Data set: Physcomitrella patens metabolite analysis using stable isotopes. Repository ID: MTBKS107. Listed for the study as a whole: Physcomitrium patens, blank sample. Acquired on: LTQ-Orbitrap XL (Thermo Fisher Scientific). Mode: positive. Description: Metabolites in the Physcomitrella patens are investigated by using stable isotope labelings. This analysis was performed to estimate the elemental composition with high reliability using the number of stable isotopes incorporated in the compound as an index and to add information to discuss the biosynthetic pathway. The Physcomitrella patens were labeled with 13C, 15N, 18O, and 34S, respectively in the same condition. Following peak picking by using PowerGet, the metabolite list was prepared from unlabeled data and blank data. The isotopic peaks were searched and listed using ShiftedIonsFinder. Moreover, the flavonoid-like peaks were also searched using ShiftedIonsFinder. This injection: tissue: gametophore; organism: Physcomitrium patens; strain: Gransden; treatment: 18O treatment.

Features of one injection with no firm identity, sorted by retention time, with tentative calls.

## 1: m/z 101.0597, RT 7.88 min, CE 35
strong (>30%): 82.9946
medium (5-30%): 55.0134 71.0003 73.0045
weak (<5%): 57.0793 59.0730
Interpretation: Ion formula C5H9O2+; adduct and structure open. A better scan would help confirm this. Much of the strong signal is not assigned to this ion.

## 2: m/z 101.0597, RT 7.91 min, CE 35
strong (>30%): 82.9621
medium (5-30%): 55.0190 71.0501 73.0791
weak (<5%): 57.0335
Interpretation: Neutral losses: CH2O to 71.0501, C2H6O to 55.0190. Ion formula C5H9O2+; adduct and structure open. A better scan would help confirm this. Much of the strong signal is not assigned to this ion.

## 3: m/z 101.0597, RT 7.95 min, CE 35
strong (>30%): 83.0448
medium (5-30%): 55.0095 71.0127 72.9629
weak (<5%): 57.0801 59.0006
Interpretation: Best ion formula, uncertain: C5H9O2+. A better scan would help confirm this. Much of the strong signal is not assigned to this ion.

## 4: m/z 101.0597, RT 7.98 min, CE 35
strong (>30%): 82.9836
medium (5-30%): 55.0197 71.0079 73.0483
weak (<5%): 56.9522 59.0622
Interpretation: Best ion formula, uncertain: C5H9O2+. A better scan would help confirm this. Much of the strong signal is not assigned to this ion.

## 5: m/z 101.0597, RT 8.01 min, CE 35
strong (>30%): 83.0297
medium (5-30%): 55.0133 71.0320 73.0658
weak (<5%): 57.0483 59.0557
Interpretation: Neutral losses: CO to 73.0658. Best ion formula, uncertain: C5H9O2+. A better scan would help confirm this. Much of the strong signal is not assigned to this ion.

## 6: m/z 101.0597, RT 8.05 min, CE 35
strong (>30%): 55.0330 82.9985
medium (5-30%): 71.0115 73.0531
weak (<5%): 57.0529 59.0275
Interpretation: Best ion formula, uncertain: C5H9O2+. Much of the strong signal is not assigned to this ion.

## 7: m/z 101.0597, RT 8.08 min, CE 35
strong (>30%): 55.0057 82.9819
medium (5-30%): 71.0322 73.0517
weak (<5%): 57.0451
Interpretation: Ion formula C5H9O2+; adduct and structure open. A better scan would help confirm this. Much of the strong signal is not assigned to this ion.

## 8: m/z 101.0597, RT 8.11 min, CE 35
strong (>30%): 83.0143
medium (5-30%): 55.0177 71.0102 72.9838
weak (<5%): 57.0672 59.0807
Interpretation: Neutral losses: C2H6O to 55.0177. Ion formula C5H9O2+; adduct and structure open. Much of the strong signal is not assigned to this ion.

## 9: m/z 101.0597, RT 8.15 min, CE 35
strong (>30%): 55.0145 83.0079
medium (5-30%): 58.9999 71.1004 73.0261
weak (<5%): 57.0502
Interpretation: Best ion formula, uncertain: C5H9O2+. A better scan would help confirm this. Much of the strong signal is not assigned to this ion.

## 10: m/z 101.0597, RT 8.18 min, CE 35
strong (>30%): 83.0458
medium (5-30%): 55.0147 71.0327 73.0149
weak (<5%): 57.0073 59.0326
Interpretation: Ion formula C5H9O2+; adduct and structure open. A better scan would help confirm this.

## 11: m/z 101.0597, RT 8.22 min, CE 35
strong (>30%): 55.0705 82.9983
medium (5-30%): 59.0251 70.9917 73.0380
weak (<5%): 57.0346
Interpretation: Best ion formula, uncertain: C5H9O2+. Much of the strong signal is not assigned to this ion.

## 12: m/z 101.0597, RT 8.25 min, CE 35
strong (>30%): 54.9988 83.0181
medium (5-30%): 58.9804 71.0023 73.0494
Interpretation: Best ion formula, uncertain: C5H9O2+. A better scan would help confirm this. Much of the strong signal is not assigned to this ion.

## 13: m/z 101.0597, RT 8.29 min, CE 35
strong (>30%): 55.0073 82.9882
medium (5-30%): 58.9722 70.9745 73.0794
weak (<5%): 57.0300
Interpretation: Best ion formula, uncertain: C5H9O2+. Much of the strong signal is not assigned to this ion.

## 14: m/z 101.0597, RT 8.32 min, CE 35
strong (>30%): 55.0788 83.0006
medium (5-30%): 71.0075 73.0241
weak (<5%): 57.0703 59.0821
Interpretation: Best ion formula, uncertain: C5H9O2+. Much of the strong signal is not assigned to this ion.

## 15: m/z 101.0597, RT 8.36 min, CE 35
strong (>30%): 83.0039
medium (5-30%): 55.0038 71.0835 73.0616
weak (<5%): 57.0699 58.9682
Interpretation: Best ion formula, uncertain: C5H9O2+. A better scan would help confirm this. Much of the strong signal is not assigned to this ion.

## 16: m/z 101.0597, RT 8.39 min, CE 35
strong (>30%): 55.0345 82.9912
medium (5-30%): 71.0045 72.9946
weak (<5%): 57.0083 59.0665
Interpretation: Best ion formula, uncertain: C5H9O2+. A better scan would help confirm this. Much of the strong signal is not assigned to this ion.
